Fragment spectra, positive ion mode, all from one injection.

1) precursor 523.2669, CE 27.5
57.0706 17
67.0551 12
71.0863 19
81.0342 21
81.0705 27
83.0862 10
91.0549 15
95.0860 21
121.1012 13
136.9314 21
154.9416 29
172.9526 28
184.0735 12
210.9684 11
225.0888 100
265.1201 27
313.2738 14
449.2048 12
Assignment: Ion formula probably C29H40NaO7+.
Peak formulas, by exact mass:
  m/z 265.1201 C16H18NaO2+
  m/z 225.0888 C13H14NaO2+
  m/z 184.0735 C9H12O4+•
  m/z 121.1012 C9H13+
  m/z 95.0860 C7H11+
  m/z 91.0549 C7H7+
  m/z 83.0862 C6H11+
  m/z 81.0705 C6H9+
  m/z 81.0342 C5H5O+
  m/z 71.0863 C5H11+
  m/z 67.0551 C5H7+
  m/z 57.0706 C4H9+

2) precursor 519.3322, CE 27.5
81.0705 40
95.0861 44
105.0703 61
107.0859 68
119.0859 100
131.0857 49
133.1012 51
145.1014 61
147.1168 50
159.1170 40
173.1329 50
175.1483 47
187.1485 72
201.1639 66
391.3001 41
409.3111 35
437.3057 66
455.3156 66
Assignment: Tentatively CC1(C)CCC2(C(=O)O)CCC3(C)C(=CCC4C5(C)CC(O)C(O)C(C)(C(=O)O)C5CCC43C)C2C1O or a related isomer (C30H46O7, [M+H]+). Likely class: Prenol lipids.
Peak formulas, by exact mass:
  m/z 455.3156 C29H43O4+
  m/z 437.3057 C29H41O3+
  m/z 409.3111 C28H41O2+
  m/z 391.3001 C28H39O+
  m/z 201.1639 C15H21+
  m/z 187.1485 C14H19+
  m/z 175.1483 C13H19+
  m/z 173.1329 C13H17+
  m/z 159.1170 C12H15+
  m/z 147.1168 C11H15+
  m/z 145.1014 C11H13+
  m/z 133.1012 C10H13+
  m/z 131.0857 C10H11+
  m/z 119.0859 C9H11+
  m/z 107.0859 C8H11+
  m/z 105.0703 C8H9+
  m/z 95.0861 C7H11+
  m/z 81.0705 C6H9+

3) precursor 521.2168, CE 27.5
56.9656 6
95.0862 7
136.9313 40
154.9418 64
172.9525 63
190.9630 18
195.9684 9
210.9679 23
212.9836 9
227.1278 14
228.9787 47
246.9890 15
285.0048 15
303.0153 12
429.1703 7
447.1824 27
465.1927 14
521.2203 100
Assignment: Tentative formulas, best first: C25H38NaO8S+ 0.10. By mass alone: 95.0862 C7H11+.

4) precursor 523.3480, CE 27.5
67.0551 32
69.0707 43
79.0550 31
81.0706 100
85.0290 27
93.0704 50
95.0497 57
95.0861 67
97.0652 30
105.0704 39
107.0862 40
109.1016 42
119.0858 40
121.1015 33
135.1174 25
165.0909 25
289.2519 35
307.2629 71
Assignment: By mass alone: 135.1174 C10H15+, 121.1015 C9H13+, 119.0858 C9H11+, 109.1016 C8H13+, 107.0862 C8H11+, 105.0704 C8H9+, 97.0652 C6H9O+, 95.0861 C7H11+, 95.0497 C6H7O+, 93.0704 C7H9+, 85.0290 C4H5O2+, 81.0706 C6H9+, 79.0550 C6H7+.

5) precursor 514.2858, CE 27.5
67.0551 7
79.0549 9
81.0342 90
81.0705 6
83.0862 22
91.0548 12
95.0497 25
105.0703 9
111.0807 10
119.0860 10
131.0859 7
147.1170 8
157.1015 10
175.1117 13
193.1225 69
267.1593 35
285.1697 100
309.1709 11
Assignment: C22H44NO12+; most likely C22H40O12 as [M+NH4]+. No structure assigned.
Peak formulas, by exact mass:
  m/z 267.1593 C15H23O4+
  m/z 193.1225 C12H17O2+
  m/z 175.1117 C12H15O+
  m/z 157.1015 C12H13+
  m/z 147.1170 C11H15+
  m/z 131.0859 C10H11+
  m/z 119.0860 C9H11+
  m/z 111.0807 C7H11O+
  m/z 105.0703 C8H9+
  m/z 95.0497 C6H7O+
  m/z 91.0548 C7H7+
  m/z 83.0862 C6H11+
  m/z 81.0705 C6H9+
  m/z 81.0342 C5H5O+
  m/z 79.0549 C6H7+
  m/z 67.0551 C5H7+

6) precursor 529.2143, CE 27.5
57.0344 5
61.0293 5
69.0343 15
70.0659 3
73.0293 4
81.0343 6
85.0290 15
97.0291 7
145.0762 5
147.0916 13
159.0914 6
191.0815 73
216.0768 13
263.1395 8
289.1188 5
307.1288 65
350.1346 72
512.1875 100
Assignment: C22H33N4O11+; most likely C22H29N3O11 as [M+NH4]+. No structure assigned.
Peak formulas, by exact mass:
  m/z 512.1875 C22H30N3O11+
  m/z 350.1346 C16H20N3O6+
  m/z 307.1288 C15H19N2O5+
  m/z 289.1188 C15H17N2O4+
  m/z 263.1395 C14H19N2O3+
  m/z 216.0768 C11H10N3O2+
  m/z 191.0815 C10H11N2O2+
  m/z 159.0914 C10H11N2+
  m/z 147.0916 C9H11N2+
  m/z 145.0762 C9H9N2+
  m/z 97.0291 C5H5O2+
  m/z 85.0290 C4H5O2+
  m/z 81.0343 C5H5O+
  m/z 73.0293 C3H5O2+
  m/z 69.0343 C4H5O+
  m/z 61.0293 C2H5O2+
  m/z 57.0344 C3H5O+

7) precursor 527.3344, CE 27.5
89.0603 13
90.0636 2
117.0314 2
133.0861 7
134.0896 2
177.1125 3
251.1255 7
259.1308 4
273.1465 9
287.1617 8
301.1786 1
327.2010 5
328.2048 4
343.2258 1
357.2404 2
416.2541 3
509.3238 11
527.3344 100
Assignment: Ion formula probably C30H48NaO6+.
Peak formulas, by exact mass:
  m/z 527.3344 precursor
  m/z 509.3238 C30H46NaO5+
  m/z 416.2541 C23H37NaO5+•
  m/z 357.2404 C21H34NaO3+
  m/z 343.2258 C20H32NaO3+
  m/z 328.2048 C21H28O3+•
  m/z 301.1786 C17H26NaO3+
  m/z 287.1617 C16H24NaO3+
  m/z 273.1465 C15H22NaO3+
  m/z 259.1308 C14H20NaO3+
  m/z 251.1255 C12H20NaO4+
  m/z 117.0314 C6H6NaO+

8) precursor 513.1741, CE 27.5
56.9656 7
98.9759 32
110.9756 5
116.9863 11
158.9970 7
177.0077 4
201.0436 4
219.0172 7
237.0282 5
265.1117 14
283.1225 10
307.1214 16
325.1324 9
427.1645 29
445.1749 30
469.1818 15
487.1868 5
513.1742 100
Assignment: Likely metal adduct ion.

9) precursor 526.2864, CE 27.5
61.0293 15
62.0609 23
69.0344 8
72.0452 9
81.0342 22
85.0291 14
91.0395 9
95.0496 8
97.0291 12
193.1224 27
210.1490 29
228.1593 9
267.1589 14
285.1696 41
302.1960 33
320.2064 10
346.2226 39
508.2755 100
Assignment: C23H44NO12+; most likely C23H43NO12 as [M+H]+. No structure assigned.
Peak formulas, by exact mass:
  m/z 508.2755 C23H42NO11+
  m/z 346.2226 C17H32NO6+
  m/z 285.1696 C15H25O5+
  m/z 228.1593 C12H22NO3+
  m/z 210.1490 C12H20NO2+
  m/z 193.1224 C12H17O2+
  m/z 97.0291 C5H5O2+
  m/z 95.0496 C6H7O+
  m/z 91.0395 C3H7O3+
  m/z 85.0291 C4H5O2+
  m/z 81.0342 C5H5O+
  m/z 72.0452 C3H6NO+
  m/z 69.0344 C4H5O+
  m/z 62.0609 C2H8NO+
  m/z 61.0293 C2H5O2+

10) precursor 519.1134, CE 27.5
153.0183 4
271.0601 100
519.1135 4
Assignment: [M+H]+ of C24H22O13; probably O=C(O)CC(=O)OCC1OC(Oc2cc(O)c3c(=O)cc(-c4ccc(O)cc4)oc3c2)C(O)C(O)C1O or a near isomer.
Peak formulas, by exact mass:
  m/z 519.1135 precursor
  m/z 271.0601 C15H11O5+
  m/z 153.0183 C7H5O4+

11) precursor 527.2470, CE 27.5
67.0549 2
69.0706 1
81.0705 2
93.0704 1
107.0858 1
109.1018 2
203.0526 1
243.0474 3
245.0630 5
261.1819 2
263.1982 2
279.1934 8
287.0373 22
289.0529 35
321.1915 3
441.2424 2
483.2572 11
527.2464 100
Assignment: C24H40NaO11+; most likely C24H40O11 as [M+Na]+. No structure assigned.
Peak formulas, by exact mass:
  m/z 527.2464 precursor
  m/z 483.2572 C23H40NaO9+
  m/z 321.1915 C15H29O7+
  m/z 289.0529 C9H14NaO9+
  m/z 287.0373 C9H12NaO9+
  m/z 279.1934 C15H28NaO3+
  m/z 263.1982 C15H28NaO2+
  m/z 245.0630 C8H14NaO7+
  m/z 243.0474 C8H12NaO7+
  m/z 109.1018 C8H13+
  m/z 81.0705 C6H9+
  m/z 67.0549 C5H7+

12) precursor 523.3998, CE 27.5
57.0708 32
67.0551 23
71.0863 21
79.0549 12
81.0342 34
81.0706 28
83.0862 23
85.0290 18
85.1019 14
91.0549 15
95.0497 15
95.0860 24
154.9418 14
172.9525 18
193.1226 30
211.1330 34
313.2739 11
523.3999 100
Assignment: Ion formula probably C31H55O6+.
Peak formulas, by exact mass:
  m/z 523.3999 precursor
  m/z 313.2739 C19H37O3+
  m/z 211.1330 C12H19O3+
  m/z 193.1226 C12H17O2+
  m/z 95.0860 C7H11+
  m/z 95.0497 C6H7O+
  m/z 91.0549 C7H7+
  m/z 85.1019 C6H13+
  m/z 85.0290 C4H5O2+
  m/z 83.0862 C6H11+
  m/z 81.0706 C6H9+
  m/z 81.0342 C5H5O+
  m/z 79.0549 C6H7+
  m/z 71.0863 C5H11+
  m/z 67.0551 C5H7+
  m/z 57.0708 C4H9+

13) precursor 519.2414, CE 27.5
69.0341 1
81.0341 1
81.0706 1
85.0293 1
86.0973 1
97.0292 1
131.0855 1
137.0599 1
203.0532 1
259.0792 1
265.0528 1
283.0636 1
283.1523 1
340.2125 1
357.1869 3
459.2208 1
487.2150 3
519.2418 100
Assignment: Mass differences fit C2H4O2 to 459.2208. By mass alone: 131.0855 C10H11+, 97.0292 C5H5O2+, 81.0706 C6H9+, 81.0341 C5H5O+, 69.0341 C4H5O+.

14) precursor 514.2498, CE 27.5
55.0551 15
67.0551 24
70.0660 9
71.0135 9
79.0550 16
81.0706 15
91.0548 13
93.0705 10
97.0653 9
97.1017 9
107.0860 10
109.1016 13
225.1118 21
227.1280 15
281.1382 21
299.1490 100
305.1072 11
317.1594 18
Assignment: By mass alone: 109.1016 C8H13+, 107.0860 C8H11+, 97.1017 C7H13+, 97.0653 C6H9O+, 93.0705 C7H9+, 91.0548 C7H7+, 81.0706 C6H9+, 79.0550 C6H7+.

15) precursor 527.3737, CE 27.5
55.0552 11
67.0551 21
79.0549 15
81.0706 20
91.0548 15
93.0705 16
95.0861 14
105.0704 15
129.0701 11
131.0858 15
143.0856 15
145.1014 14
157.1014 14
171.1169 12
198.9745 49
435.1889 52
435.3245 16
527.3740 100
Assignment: Composition C33H51O5+; not identified further.
Peak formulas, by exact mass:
  m/z 527.3740 precursor
  m/z 171.1169 C13H15+
  m/z 157.1014 C12H13+
  m/z 145.1014 C11H13+
  m/z 143.0856 C11H11+
  m/z 131.0858 C10H11+
  m/z 129.0701 C10H9+
  m/z 105.0704 C8H9+
  m/z 95.0861 C7H11+
  m/z 93.0705 C7H9+
  m/z 91.0548 C7H7+
  m/z 81.0706 C6H9+
  m/z 79.0549 C6H7+
  m/z 67.0551 C5H7+
  m/z 55.0552 C4H7+

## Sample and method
Species named by the depositors: Boehmeria nivea
MS platform: Q Exactive
Study: Reference metabolome of Boehmeria nivea, several tissues, redundant spectra removed
